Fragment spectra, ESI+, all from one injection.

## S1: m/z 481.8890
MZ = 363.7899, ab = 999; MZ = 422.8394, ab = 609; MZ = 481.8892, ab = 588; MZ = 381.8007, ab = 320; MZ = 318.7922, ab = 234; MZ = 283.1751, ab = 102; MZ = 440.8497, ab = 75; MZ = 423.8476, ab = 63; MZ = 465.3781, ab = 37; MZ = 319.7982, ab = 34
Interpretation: Reads as inorganic or metal-containing ion. tR 1302 s. CE 21.

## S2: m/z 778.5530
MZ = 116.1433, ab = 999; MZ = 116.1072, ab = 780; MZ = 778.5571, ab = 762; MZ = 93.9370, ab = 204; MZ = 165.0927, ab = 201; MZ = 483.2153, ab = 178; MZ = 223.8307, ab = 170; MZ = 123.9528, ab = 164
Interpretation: No formula scored well. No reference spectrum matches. tR 1305 s. CE 21.

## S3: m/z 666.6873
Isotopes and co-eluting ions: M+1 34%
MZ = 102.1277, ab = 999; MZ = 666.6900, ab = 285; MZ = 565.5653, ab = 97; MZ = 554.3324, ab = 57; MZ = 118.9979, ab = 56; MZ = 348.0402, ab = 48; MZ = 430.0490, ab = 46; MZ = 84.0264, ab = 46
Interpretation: Tentative formulas, best first: C42H88N3O2+, score 0.35. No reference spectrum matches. tR 1305 s. CE 21.

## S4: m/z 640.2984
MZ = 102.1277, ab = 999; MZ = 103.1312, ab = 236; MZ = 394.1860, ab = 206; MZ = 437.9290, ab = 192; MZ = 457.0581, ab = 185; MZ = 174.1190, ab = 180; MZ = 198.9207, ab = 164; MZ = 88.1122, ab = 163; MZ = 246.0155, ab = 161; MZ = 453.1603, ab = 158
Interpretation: No formula scored well. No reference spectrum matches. The spectrum may be mixed. tR 1306 s. CE 21.

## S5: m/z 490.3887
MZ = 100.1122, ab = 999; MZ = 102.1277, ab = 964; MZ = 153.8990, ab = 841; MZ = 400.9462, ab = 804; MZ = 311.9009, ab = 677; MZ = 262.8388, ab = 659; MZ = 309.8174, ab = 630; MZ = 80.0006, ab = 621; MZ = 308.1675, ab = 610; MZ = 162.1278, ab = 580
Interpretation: Best ion formula, uncertain: C30H52NO4+. Much of the strong signal is not assigned to this ion. tR 1307 s. CE 21.

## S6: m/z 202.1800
MZ = 170.1541, ab = 999, ion = C10H20NO+ loss of CH4O; MZ = 202.1802, ab = 833, ion = C11H24NO2+ precursor; MZ = 200.0626, ab = 488; MZ = 112.1121, ab = 304, ion = C7H14N+ loss of C4H10O2; MZ = 184.1700, ab = 283, ion = C11H22NO+ loss of H2O; MZ = 177.9575, ab = 267; MZ = 159.9463, ab = 199; MZ = 185.1348, ab = 189; MZ = 162.9915, ab = 188
Interpretation: The ion is C11H24NO2+. A better scan would help confirm this. tR 1307 s. CE 21.

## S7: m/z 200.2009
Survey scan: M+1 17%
MZ = 200.2008, ab = 999, ion = C12H26NO+ precursor; MZ = 140.1433, ab = 333, ion = C9H18N+ loss of C3H8O; MZ = 168.1743, ab = 11
Interpretation: C12H26NO+; most likely C12H25NO as [M+H]+. No structure assigned. tR 1308 s. CE 21.

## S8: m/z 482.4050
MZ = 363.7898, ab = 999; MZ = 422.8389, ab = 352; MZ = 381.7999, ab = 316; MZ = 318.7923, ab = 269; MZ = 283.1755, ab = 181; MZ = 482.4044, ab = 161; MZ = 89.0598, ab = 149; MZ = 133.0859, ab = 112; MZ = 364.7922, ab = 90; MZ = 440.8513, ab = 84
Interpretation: Best ion formula, uncertain: C25H56NO7+. This spectrum alone may not be enough to confirm it. Much of the strong signal is not assigned to this ion. The spectrum may be mixed. tR 1310 s. CE 21.

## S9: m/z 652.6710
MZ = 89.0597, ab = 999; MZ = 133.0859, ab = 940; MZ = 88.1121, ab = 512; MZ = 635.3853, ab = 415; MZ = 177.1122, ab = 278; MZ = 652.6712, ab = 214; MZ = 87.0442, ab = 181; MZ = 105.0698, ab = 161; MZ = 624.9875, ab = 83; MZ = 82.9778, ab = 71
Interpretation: No formula scored well. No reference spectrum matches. The spectrum may be mixed. tR 1316 s. CE 21.

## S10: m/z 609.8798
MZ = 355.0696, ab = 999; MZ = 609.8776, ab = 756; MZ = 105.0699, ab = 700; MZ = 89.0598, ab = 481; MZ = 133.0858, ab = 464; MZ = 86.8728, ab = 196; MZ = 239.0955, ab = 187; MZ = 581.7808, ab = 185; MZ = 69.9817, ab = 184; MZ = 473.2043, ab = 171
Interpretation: No formula scored well. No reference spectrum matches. The spectrum may be mixed. tR 1317 s. CE 21.

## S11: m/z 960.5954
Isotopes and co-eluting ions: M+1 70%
MZ = 960.5945, ab = 999, ion = C42H90NO22+ precursor; MZ = 133.0861, ab = 300, ion = C6H13O3+; MZ = 407.0060, ab = 91; MZ = 177.1120, ab = 77, ion = C8H17O4+; MZ = 166.9371, ab = 77; MZ = 219.9903, ab = 75
Interpretation: [M+NH4]+ of C42H86O22; best candidate, uncertain: OCCOCCOCCOCCOCCOCCOCCOCCOCCOCCOCCOCCOCCOCCOCCOCCOCCOCCOCCOCCOCCO. tR 1321 s. CE 21.
Ranked candidates for C42H86O22 [M+NH4]+: OCCOCCOCCOCCOCCOCCOCCOCCOCCOCCOCCOCCOCCOCCOCCOCCOCCOCCOCCOCCOCCO: 55%; not listed: 45%

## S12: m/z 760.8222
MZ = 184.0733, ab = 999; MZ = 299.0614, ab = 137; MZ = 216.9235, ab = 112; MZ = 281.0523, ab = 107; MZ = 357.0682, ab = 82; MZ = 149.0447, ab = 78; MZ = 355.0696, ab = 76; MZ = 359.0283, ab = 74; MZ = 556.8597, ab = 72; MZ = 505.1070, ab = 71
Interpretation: No formula scored well. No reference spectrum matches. The spectrum may be mixed. tR 1323 s. CE 21.

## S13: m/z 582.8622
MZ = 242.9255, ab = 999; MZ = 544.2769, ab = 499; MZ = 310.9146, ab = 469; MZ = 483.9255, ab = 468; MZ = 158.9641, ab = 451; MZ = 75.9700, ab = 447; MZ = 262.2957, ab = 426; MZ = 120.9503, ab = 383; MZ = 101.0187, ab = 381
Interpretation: Reads as inorganic or metal-containing ion. tR 1324 s. CE 21.

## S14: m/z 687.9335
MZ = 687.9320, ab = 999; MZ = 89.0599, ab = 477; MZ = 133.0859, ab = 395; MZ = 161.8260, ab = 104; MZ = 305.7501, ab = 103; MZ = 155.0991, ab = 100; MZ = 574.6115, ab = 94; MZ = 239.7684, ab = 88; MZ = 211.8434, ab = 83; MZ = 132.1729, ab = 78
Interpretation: No formula scored well. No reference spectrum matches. The spectrum may be mixed. tR 1328 s. CE 21.

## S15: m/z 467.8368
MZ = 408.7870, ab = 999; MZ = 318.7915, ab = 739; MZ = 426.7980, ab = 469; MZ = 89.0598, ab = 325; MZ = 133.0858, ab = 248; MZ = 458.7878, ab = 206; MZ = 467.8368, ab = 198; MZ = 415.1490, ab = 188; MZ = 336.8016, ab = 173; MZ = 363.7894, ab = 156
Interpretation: Reads as inorganic or metal-containing ion. The spectrum may be mixed. tR 1330 s. CE 21.

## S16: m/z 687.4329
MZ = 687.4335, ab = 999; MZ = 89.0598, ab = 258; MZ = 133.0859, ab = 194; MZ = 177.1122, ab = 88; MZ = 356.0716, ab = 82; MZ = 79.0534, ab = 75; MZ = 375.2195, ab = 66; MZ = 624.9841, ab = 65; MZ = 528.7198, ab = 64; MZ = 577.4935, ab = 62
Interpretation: No formula scored well. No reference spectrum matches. The spectrum may be mixed. tR 1330 s. CE 21.

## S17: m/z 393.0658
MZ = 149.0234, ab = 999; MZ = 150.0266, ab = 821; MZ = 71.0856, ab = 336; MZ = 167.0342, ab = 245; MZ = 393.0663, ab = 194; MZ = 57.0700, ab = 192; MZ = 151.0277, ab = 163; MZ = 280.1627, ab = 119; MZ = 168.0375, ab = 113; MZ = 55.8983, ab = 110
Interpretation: No formula scored well. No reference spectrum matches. The spectrum may be mixed. tR 1340 s. CE 21.

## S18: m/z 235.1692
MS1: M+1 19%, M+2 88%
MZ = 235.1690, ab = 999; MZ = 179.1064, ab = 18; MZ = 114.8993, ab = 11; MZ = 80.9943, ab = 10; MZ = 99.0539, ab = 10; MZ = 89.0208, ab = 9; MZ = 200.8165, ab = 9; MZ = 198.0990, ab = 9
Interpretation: C15H23O2+; most likely C15H22O2 as [M+H]+. No structure assigned. tR 1342 s. CE 21.

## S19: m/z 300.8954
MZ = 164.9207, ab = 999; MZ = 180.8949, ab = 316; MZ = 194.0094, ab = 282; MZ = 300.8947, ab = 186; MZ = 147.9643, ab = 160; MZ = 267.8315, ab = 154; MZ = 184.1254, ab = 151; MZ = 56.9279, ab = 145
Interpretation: Reads as inorganic or metal-containing ion. tR 1350 s. CE 21.

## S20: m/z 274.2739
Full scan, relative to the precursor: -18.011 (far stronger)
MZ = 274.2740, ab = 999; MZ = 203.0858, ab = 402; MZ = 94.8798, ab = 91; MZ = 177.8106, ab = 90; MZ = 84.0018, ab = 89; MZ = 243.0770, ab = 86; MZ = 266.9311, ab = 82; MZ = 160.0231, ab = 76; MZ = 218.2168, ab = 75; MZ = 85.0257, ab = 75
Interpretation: Best ion formula, uncertain: C16H36NO2+. A better scan would help confirm this. tR 1351 s. CE 21.

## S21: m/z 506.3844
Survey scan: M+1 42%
MZ = 203.0853, ab = 999, ion = C16H11+; MZ = 120.0524, ab = 184; MZ = 239.2170, ab = 176; MZ = 119.0486, ab = 162, ion = C8H7O+; MZ = 72.8872, ab = 155
Interpretation: Best ion formula, uncertain: C30H52NO5+. A better scan would help confirm this. tR 1353 s. CE 21.
Ranked candidates for C30H48O5 [M+NH4]+: Asiatic Acid, CC1CCC2(C(=O)O)CCC3(C)C(=CCC4C5(C)CC(O)C(O)C(C)(CO)C5CCC43C)C2C1C: 13%; not listed: 87%

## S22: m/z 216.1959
MZ = 198.1850, ab = 999, ion = C12H24NO+ loss of H2O; MZ = 216.1959, ab = 793, ion = C12H26NO2+ precursor; MZ = 184.1695, ab = 728, ion = C11H22NO+ loss of CH4O; MZ = 126.1275, ab = 128, ion = C8H16N+ loss of C4H10O2; MZ = 173.0808, ab = 102; MZ = 88.9692, ab = 99; MZ = 89.0595, ab = 94; MZ = 194.2505, ab = 93; MZ = 56.8947, ab = 91; MZ = 105.8824, ab = 88
Interpretation: C12H26NO2+; most likely C12H25NO2 as [M+H]+. No structure assigned. tR 1355 s. CE 21.

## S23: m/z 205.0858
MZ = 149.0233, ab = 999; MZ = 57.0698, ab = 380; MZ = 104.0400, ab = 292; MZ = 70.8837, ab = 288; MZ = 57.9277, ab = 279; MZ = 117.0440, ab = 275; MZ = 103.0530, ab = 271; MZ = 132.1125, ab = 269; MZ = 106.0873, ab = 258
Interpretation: Best ion formula, uncertain: C12H13O3+. tR 1355 s. CE 21.

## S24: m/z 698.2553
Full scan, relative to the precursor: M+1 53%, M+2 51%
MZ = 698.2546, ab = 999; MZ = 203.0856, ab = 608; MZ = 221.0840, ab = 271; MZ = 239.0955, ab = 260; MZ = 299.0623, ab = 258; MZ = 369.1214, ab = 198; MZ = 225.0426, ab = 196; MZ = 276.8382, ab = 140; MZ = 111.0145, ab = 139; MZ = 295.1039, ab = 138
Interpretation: Reads as siloxane background ion. A better scan would help confirm this. tR 1356 s. CE 21.

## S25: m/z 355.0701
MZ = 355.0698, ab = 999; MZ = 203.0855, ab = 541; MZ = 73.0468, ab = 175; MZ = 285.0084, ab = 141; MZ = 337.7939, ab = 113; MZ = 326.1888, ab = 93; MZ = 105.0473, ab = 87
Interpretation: Reads as siloxane background ion. tR 1356 s. CE 21.

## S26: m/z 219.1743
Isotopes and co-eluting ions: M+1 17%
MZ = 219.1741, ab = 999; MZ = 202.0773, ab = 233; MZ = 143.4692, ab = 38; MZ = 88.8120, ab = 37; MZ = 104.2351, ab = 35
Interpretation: Best ion formula, uncertain: C15H23O+. A better scan would help confirm this. tR 1358 s. CE 21.

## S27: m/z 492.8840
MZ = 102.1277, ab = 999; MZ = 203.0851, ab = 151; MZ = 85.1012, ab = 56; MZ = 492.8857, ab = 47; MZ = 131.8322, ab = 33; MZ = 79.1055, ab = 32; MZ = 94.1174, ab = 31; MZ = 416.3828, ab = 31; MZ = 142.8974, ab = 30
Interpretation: No formula scored well. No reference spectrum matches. The spectrum may be mixed. tR 1362 s. CE 21.

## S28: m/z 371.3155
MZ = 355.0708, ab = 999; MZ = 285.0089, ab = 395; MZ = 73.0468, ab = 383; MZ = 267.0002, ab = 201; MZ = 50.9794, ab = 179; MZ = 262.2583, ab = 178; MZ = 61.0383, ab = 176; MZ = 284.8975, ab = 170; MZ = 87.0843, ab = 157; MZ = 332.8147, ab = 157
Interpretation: Reads as siloxane background ion. A better scan would help confirm this. The spectrum may be mixed. tR 1363 s. CE 21.

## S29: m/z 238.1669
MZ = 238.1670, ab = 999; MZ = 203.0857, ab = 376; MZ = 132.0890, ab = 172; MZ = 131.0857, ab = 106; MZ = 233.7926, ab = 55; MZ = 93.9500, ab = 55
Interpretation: The ion is C18H21+. The selected precursor is its M+1 isotope peak. tR 1366 s. CE 21.

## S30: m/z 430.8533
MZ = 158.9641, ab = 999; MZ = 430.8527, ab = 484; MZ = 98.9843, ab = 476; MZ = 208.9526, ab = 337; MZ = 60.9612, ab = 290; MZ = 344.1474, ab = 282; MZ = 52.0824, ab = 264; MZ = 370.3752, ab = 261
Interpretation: Reads as inorganic or metal-containing ion. The spectrum may be mixed. tR 1367 s. CE 21.

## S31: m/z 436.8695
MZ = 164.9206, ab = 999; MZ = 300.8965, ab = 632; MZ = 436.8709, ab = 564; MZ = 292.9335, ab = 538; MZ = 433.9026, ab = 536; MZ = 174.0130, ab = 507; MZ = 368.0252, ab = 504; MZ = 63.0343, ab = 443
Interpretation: Reads as inorganic or metal-containing ion. tR 1367 s. CE 21.

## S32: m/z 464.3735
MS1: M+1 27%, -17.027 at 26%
MZ = 74.0964, ab = 999, ion = C4H12N+; MZ = 173.9094, ab = 109; MZ = 54.7720, ab = 103; MZ = 166.7051, ab = 102; MZ = 70.8343, ab = 100; MZ = 230.4597, ab = 96; MZ = 51.4752, ab = 92; MZ = 155.1789, ab = 87, ion = C11H23+
Interpretation: Best ion formula, uncertain: C28H50NO4+. tR 1368 s. CE 21.

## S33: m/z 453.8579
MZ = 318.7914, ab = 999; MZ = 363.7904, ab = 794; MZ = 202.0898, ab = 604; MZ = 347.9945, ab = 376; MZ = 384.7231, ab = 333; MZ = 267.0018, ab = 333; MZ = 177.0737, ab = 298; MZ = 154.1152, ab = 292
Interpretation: Reads as inorganic or metal-containing ion. A better scan would help confirm this. The spectrum may be mixed. tR 1377 s. CE 21.

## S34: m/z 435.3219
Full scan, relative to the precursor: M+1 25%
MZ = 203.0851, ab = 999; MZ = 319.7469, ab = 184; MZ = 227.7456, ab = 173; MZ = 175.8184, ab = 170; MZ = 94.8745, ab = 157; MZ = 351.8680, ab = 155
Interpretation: Tentative formulas, best first: C25H43N2O4+, score 0.30. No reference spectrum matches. tR 1378 s. CE 21.

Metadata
Species: Homo sapiens; human cytomegalovirus
Mass spectrometer: Thermo Orbitrap Exploris 240
Preparation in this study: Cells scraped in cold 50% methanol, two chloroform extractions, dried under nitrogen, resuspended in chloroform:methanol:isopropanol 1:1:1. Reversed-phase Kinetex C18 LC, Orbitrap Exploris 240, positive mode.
This injection: method: positive mode, reversed phase C18; strain: primary human foreskin fibroblasts (HFF); time: 72 hours post infection; material: cultured primary fibroblast cells; dose: 100 ug/mL; treatment: HCMV infection with phosphonoacetic acid
Project: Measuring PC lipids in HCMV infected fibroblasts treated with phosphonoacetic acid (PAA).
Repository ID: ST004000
